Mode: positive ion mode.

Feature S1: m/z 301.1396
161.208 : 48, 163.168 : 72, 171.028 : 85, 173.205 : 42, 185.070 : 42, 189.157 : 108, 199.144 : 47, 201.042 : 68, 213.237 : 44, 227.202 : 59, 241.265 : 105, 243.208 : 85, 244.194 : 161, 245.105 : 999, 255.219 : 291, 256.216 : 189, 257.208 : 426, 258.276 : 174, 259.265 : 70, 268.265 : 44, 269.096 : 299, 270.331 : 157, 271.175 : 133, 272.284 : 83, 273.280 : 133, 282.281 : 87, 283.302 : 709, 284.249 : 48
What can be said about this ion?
Best ion formula, uncertain: C16H22NaO4+. This ion alone may not settle the call. Much of the strong signal is not assigned to this ion. It comes off at 717 s.

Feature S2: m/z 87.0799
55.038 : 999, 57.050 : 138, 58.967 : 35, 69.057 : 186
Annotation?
Best ion formula, uncertain: C5H11O+. A better scan would help confirm this. Much of the strong signal is not assigned to this ion. It comes off at 717 s.

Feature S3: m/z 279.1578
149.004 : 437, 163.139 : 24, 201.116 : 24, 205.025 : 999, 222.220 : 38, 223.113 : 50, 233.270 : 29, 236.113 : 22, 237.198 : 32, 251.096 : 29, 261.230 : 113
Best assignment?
Composition C16H23O4+; not identified further. A better scan would help confirm this. Much of the strong signal is not assigned to this ion. It comes off at 718 s.

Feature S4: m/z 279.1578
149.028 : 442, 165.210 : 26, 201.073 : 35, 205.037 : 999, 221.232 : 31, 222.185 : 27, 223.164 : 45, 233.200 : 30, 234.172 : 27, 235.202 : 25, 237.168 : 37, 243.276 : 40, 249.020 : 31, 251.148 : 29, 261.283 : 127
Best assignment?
Composition C16H23O4+; not identified further. A better scan would help confirm this. Much of the strong signal is not assigned to this ion. It comes off at 719 s.

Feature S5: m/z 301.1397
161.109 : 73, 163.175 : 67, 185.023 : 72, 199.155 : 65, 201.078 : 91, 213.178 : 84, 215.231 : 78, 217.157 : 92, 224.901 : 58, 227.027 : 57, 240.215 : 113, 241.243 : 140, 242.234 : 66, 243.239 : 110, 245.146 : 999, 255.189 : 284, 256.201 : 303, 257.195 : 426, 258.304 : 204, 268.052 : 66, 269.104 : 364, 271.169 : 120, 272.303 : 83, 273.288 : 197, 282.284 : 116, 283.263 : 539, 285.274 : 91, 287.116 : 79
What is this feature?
Composition C16H22NaO4+; not identified further. This ion alone may not settle the call. Much of the strong signal is not assigned to this ion. It comes off at 719 s.

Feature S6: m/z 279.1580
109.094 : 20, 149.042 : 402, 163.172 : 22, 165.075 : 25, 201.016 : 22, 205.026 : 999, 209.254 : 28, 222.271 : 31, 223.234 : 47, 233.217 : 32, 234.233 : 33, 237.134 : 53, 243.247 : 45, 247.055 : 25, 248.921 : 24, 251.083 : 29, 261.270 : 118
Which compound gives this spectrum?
Best ion formula, uncertain: C16H23O4+. A better scan would help confirm this. Much of the strong signal is not assigned to this ion. It comes off at 720 s.

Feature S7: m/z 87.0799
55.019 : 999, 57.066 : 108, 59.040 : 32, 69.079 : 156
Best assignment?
Best ion formula, uncertain: C5H11O+. A better scan would help confirm this. Much of the strong signal is not assigned to this ion. It comes off at 720 s.

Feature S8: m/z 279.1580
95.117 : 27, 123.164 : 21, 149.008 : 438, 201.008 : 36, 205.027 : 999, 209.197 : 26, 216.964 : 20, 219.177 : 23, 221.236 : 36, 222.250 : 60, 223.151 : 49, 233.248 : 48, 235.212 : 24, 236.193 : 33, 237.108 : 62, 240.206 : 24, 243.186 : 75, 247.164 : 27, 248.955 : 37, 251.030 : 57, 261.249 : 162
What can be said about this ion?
Best ion formula, uncertain: C16H23O4+. A better scan would help confirm this. Much of the strong signal is not assigned to this ion. It comes off at 722 s.

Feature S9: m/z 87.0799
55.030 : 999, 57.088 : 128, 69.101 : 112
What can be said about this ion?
Composition C5H11O+; not identified further. A better scan would help confirm this. Much of the strong signal is not assigned to this ion. It comes off at 722 s.

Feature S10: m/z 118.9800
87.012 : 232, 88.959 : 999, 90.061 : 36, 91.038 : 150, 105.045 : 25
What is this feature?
Likely inorganic or metal-containing ion. A better scan would help confirm this. Confidence 0.78. It comes off at 722 s.

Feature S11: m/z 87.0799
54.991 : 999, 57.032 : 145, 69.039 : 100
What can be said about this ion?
Best ion formula, uncertain: C5H11O+. A better scan would help confirm this. Much of the strong signal is not assigned to this ion. It comes off at 723 s.

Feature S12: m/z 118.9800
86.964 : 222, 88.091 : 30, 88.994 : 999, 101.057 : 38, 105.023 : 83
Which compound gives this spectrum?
Likely inorganic or metal-containing ion. A better scan would help confirm this. Confidence 0.78. It comes off at 723 s.

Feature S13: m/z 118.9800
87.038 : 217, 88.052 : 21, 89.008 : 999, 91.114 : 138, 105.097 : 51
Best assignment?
Likely inorganic or metal-containing ion. A better scan would help confirm this. Confidence 0.78. It comes off at 724 s.

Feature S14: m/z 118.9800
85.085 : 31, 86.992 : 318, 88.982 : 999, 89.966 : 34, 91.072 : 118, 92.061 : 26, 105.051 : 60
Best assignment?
Likely inorganic or metal-containing ion. A better scan would help confirm this. Confidence 0.78. It comes off at 726 s.

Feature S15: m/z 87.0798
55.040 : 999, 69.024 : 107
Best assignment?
Composition C5H11O+; not identified further. A better scan would help confirm this. Much of the strong signal is not assigned to this ion. It comes off at 732 s.

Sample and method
Organism or sample type: Homo sapiens
Acquired on: LTQ Orbitrap Velos (Thermo Scientific)
Sample metadata: material: maternal plasma
Study: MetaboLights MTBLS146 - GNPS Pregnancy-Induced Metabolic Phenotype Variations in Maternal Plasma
Tags: Homo sapiens
